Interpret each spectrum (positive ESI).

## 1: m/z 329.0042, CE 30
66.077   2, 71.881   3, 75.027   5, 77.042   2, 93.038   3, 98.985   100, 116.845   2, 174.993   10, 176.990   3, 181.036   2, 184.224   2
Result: Best ion formula, uncertain: C9H19Cl3O4P+. What was isolated is the M+2 isotope of that ion. Estimated probability 0.72. RT = 22.0 min

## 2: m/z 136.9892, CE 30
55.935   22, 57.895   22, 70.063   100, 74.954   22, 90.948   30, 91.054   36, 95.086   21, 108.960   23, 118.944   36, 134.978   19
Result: Likely inorganic or metal-containing ion. This scan alone may not settle the call. Estimated probability 0.78. RT = 22.0 min

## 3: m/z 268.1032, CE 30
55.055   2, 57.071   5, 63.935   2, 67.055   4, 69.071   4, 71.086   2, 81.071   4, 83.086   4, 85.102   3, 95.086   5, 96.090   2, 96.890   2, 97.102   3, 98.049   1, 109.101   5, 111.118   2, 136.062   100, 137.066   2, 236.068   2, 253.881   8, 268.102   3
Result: [M+H]+ of C10H13N5O4; best candidate, uncertain: Adenosine, Nc1ncnc2c1ncn2C1OC(CO)C(O)C1O. Estimated probability 0.54. RT = 22.0 min.
Structure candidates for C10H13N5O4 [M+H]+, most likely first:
- 0.54 Adenosine, Nc1ncnc2c1ncn2C1OC(CO)C(O)C1O
- 0.46 other
Peak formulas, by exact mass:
- 57.071 C4H9+
- 83.086 C6H11+
- 95.086 C7H11+
- 136.062 C5H6N5+
- 268.102 C10H14N5O4+ (precursor)

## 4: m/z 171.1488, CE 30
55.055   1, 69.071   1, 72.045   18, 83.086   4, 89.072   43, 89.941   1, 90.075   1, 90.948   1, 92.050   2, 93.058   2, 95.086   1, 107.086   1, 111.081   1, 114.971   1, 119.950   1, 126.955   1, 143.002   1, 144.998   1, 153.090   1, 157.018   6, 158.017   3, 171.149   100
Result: [M+H]+ of C9H18N2O; best candidate, uncertain: 3-Cyclohexyl-1,1-dimethylurea, CN(C)C(=O)NC1CCCCC1. Estimated probability 0.64. RT = 22.0 min.
Structure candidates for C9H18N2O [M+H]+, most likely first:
- 0.64 3-Cyclohexyl-1,1-dimethylurea, CN(C)C(=O)NC1CCCCC1
- 0.36 other
Peak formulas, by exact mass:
- 72.045 C3H6NO+
- 83.086 C6H11+
- 89.072 C3H9N2O+
- 92.050 C6H6N+
- 171.149 C9H19N2O+ (precursor)

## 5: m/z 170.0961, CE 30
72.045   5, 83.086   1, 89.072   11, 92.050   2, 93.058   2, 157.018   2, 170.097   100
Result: Composition C12H12N+; not identified further. RT = 22.0 min

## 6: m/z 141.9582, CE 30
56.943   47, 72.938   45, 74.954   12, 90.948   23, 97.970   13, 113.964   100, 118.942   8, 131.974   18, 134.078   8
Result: Likely inorganic or metal-containing ion. Estimated probability 0.80. RT = 22.0 min

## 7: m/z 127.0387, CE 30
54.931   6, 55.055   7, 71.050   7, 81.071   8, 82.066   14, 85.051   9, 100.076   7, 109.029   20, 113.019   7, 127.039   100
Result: Best ion formula, uncertain: C6H7O3+. RT = 22.0 min

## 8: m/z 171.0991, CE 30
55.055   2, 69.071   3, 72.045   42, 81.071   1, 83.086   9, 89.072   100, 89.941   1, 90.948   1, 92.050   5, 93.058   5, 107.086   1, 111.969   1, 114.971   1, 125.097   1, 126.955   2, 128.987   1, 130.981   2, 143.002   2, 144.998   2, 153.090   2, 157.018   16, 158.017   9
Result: Best ion formula, uncertain: C12H12N+. What was isolated is the M+1 isotope of that ion. RT = 22.0 min

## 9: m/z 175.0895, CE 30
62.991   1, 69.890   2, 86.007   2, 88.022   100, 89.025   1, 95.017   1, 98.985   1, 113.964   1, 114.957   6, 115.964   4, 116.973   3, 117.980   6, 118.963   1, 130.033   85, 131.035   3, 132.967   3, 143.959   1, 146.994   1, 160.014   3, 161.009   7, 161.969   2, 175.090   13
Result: Likely formula C7H14N2OS ([M+H]+, ion C7H15N2OS+). Estimated probability 0.89. RT = 22.0 min.
Structure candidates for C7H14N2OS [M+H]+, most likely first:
- 0.36 N,N-dimethylmorpholine-4-carbothioamide, CN(C)C(=S)N1CCOCC1
- 0.64 other
Peak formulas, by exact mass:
- 88.022 C3H6NS+
- 130.033 C5H8NOS+
- 175.090 C7H15N2OS+ (precursor)

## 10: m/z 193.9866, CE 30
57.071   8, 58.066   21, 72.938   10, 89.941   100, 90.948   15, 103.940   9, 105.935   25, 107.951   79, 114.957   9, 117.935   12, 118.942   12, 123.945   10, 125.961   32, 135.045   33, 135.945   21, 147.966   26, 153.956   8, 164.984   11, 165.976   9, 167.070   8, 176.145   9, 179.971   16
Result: Likely inorganic or metal-containing ion. Estimated probability 0.80. RT = 22.0 min

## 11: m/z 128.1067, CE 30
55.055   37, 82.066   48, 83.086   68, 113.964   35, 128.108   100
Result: Likely formula C7H13NO ([M+H]+, ion C7H14NO+). Estimated probability 0.83. RT = 22.0 min.
Structure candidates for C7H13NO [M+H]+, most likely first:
- 0.37 N-Cyclohexylformamide, O=CNC1CCCCC1
- 0.07 Cyclohexanecarboxamide, NC(=O)C1CCCCC1
- 0.56 other
Peak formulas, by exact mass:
- 55.055 C4H7+
- 82.066 C5H8N+
- 83.086 C6H11+
- 128.108 C7H14NO+ (precursor)

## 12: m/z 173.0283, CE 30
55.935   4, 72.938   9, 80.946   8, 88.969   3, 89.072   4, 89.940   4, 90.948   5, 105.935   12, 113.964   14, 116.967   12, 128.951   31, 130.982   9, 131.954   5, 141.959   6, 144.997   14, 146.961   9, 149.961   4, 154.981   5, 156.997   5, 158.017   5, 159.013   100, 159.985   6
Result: Likely inorganic or metal-containing ion. Estimated probability 0.80. RT = 22.0 min

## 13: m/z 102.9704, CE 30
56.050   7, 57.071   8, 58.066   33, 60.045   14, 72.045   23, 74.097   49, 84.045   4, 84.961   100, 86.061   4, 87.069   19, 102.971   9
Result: Precursor loses H2O to 84.961. RT = 22.0 min

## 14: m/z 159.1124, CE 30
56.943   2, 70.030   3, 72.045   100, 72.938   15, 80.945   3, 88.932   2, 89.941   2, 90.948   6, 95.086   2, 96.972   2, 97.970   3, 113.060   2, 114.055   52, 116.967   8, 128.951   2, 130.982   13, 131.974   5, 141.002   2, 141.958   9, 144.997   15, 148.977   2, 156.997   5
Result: Tentatively N,N-dimethylmorpholine-4-carboxamide, CN(C)C(=O)N1CCOCC1 or a related isomer (C7H14N2O2, [M+H]+). Estimated probability 0.51. RT = 22.1 min.
Structure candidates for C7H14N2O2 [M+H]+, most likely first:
- 0.48 N,N-dimethylmorpholine-4-carboxamide, CN(C)C(=O)N1CCOCC1
- 0.52 other
Peak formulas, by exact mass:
- 72.045 C3H6NO+
- 114.055 C5H8NO2+

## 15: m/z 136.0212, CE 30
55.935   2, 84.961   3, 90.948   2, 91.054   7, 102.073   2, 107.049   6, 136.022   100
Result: Best ion formula, uncertain: C7H6NS+. This scan alone may not settle the call. RT = 22.1 min

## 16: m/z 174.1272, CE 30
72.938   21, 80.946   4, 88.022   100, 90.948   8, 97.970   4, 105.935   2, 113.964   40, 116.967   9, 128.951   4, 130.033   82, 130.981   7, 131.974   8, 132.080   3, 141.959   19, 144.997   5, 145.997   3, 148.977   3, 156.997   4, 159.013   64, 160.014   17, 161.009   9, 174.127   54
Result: Best ion formula, uncertain: C12H16N+. The call may need more than this one scan. Some main peaks are unassigned, so the spectrum may be mixed. The spectrum may be mixed. RT = 22.1 min

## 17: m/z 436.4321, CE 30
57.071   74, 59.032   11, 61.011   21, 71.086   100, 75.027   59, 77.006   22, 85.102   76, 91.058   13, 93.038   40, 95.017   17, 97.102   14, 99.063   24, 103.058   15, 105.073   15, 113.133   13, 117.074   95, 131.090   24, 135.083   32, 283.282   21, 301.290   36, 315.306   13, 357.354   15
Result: Fragments with one fitting formula: 113.133 C8H17+, 97.102 C7H13+, 85.102 C6H13+. RT = 22.1 min

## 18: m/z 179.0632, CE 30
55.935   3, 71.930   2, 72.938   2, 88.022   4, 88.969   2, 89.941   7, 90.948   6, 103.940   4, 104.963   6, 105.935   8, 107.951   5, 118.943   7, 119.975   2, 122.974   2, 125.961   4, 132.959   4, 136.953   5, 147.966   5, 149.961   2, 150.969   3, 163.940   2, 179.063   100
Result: Likely inorganic or metal-containing ion. Estimated probability 0.80. RT = 22.1 min

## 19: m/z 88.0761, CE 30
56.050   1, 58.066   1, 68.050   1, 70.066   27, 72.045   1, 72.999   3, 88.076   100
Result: Composition C4H10NO+; not identified further. Estimated probability 0.92. RT = 22.1 min.
Structure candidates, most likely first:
- 0.28 Diethanolamine, OCCNCCO as [M+H-H2O]+
- 0.05 1,2-dimethylaziridin-2-ol, CN1CC1(C)O as [M+H]+
- 0.04 2-(1-Aziridinyl)ethanol, OCCN1CC1 as [M+H]+
- 0.63 other
Peak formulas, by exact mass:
- 70.066 C4H8N+
- 88.076 C4H10NO+ (precursor)

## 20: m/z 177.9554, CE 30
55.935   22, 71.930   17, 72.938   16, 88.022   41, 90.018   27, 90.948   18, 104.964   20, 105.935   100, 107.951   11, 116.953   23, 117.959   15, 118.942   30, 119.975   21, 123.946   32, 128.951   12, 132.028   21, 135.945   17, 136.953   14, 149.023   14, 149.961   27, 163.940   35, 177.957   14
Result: Likely inorganic or metal-containing ion. Estimated probability 0.80. RT = 22.1 min

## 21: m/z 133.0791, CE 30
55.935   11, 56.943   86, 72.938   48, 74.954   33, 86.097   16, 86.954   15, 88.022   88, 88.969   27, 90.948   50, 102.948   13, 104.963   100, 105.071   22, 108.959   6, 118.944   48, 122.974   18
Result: Best ion formula, uncertain: C5H13N2S+. Some main peaks are unassigned, so the spectrum may be mixed. The spectrum may be mixed. RT = 22.1 min

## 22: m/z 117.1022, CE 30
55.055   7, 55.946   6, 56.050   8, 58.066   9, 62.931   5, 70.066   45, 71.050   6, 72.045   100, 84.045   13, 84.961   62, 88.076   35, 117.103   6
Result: Likely formula C5H12N2O ([M+H]+, ion C5H13N2O+). Estimated probability 0.90. The spectrum may be mixed. RT = 22.1 min.
Structure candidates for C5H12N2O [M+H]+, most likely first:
- 0.56 Tetramethylurea, CN(C)C(=O)N(C)C
- 0.44 other
Peak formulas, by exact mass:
- 55.055 C4H7+
- 56.050 C3H6N+
- 58.066 C3H8N+
- 70.066 C4H8N+
- 71.050 C4H7O+
- 72.045 C3H6NO+
- 88.076 C4H10NO+
- 117.103 C5H13N2O+ (precursor)

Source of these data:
Species: Homo sapiens
Mass spectrometer: Agilent 6545 QTOF
Genotype: control (empty vector)
Material: breast cancer cells
Extract: 80% methanol
Strain: MDA-MB-231
Sample: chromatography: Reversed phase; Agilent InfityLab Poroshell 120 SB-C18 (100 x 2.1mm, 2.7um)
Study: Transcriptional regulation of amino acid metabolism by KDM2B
